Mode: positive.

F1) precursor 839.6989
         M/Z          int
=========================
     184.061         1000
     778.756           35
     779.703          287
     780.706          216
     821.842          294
Composition C49H96N2O6P+; not identified further. A better scan would help confirm this. Elutes at 23.5 min.

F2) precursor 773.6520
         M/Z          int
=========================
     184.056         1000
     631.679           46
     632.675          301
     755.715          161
Tentative composition C44H90N2O6P+. A better scan would help confirm this. Much of the strong signal is not assigned to this ion. Elutes at 22.9 min.

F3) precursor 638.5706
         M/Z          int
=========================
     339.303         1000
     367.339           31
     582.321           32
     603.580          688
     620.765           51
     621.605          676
Reads as inorganic or metal-containing ion. Elutes at 23.5 min.

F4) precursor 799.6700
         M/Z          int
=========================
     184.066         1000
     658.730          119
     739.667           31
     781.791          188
Tentative composition C46H92N2O6P+. A better scan would help confirm this. Elutes at 22.9 min.

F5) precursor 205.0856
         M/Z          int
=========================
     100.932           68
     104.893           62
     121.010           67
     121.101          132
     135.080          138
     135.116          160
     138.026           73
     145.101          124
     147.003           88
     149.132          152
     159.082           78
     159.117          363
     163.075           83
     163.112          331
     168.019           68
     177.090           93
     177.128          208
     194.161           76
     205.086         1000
Composition C12H13O3+; not identified further. A better scan would help confirm this. Elutes at 23.0 min.

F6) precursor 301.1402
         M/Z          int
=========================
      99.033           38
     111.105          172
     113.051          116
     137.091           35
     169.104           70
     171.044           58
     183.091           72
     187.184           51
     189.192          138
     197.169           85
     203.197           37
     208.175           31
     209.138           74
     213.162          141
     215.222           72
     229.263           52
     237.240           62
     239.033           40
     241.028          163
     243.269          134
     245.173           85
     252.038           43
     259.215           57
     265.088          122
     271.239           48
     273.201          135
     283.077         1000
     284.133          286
Composition C16H22NaO4+; not identified further. This ion alone may not settle the call. Much of the strong signal is not assigned to this ion. Elutes at 23.0 min.

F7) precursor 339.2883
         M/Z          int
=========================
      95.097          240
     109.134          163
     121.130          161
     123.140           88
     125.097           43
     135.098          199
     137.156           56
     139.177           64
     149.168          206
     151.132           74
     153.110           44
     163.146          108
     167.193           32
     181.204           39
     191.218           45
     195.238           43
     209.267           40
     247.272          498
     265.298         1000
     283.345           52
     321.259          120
Tentative composition C21H39O3+. A better scan would help confirm this. Much of the strong signal is not assigned to this ion. Elutes at 23.4 min.

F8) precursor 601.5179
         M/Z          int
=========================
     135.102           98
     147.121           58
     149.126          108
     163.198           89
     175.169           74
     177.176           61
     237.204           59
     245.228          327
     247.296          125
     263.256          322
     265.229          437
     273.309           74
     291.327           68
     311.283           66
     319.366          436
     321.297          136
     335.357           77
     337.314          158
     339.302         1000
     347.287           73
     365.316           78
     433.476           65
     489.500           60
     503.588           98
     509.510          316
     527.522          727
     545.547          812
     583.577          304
Tentative composition C39H69O4+. Elutes at 22.7 min.

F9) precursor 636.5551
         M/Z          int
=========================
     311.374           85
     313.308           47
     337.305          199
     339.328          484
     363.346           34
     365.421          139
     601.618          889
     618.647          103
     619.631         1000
Composition C39H74NO5+; not identified further. A better scan would help confirm this. Much of the strong signal is not assigned to this ion. Elutes at 22.8 min.

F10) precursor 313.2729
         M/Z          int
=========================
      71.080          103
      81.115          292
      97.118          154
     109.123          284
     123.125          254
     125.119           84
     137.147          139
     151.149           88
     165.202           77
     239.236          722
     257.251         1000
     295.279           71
Ion C19H37O3+, likely [M+H]+ of C19H36O3; structure open. Much of the strong signal is not assigned to this ion. Elutes at 23.4 min.

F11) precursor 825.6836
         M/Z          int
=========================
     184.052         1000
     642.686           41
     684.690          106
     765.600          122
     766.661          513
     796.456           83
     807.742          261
Tentatively the lipid SM 43:3;O2 (C48H93N2O6P, [M+H]+). A better scan would help confirm this. Elutes at 23.0 min.
Peak assignments: 765.600 = C45H84NO6P+•

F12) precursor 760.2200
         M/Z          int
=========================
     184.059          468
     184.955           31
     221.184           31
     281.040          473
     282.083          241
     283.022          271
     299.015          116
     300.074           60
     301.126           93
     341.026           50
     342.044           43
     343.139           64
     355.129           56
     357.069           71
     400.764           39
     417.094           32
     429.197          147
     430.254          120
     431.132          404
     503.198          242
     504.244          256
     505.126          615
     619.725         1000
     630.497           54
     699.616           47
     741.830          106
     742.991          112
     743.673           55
Reads as siloxane background ion. A better scan would help confirm this. Elutes at 23.1 min.

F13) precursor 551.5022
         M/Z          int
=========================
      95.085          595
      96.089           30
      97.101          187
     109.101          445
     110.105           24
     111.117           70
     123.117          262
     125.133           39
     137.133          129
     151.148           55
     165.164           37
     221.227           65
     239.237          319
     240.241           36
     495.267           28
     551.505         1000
Composition C35H67O4+; not identified further. Elutes at 23.3 min.
Peak assignments: 95.085 = C7H11+; 97.101 = C7H13+; 109.101 = C8H13+; 111.117 = C8H15+; 123.117 = C9H15+; 125.133 = C9H17+; 137.133 = C10H17+; 151.148 = C11H19+; 165.164 = C12H21+; 221.227 = C16H29+; 239.237 = C16H31O+; 551.505 = precursor

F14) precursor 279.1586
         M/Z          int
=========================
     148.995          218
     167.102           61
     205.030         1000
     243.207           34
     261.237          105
Composition C16H23O4+; not identified further. A better scan would help confirm this. Much of the strong signal is not assigned to this ion. Elutes at 22.6 min.

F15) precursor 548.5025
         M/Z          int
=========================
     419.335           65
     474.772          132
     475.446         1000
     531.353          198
Composition C35H66NO3+; not identified further. A better scan would help confirm this. Much of the strong signal is not assigned to this ion. Elutes at 23.6 min.

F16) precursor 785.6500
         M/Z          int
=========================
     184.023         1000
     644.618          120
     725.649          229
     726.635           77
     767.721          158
Tentative composition C45H90N2O6P+. A better scan would help confirm this. Elutes at 22.7 min.

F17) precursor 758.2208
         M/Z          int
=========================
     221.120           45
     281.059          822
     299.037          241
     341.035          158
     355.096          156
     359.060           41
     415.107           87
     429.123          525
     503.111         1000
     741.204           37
Reads as siloxane background ion. A better scan would help confirm this. Elutes at 22.9 min.

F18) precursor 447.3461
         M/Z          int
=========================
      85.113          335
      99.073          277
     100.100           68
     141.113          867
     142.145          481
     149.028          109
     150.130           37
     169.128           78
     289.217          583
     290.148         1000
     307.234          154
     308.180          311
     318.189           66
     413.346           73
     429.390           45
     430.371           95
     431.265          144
Tentative composition C28H47O4+. Much of the strong signal is not assigned to this ion. Elutes at 23.1 min.

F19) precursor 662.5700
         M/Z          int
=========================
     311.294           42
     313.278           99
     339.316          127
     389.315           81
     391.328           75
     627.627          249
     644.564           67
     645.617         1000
Tentative composition C41H76NO5+. Much of the strong signal is not assigned to this ion. Elutes at 23.2 min.

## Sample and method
Species: Homo sapiens
Mass spectrometer: LTQ Orbitrap Velos
Sample metadata: extract: chloroform/methanol lipid phase (MPLEx); material: hepatocarcinoma cell line cells; time: 0 h; treatment: Ebola virus infection; method: lipidomics LC-MS/MS positive mode, LTQ Orbitrap Velos
Dataset: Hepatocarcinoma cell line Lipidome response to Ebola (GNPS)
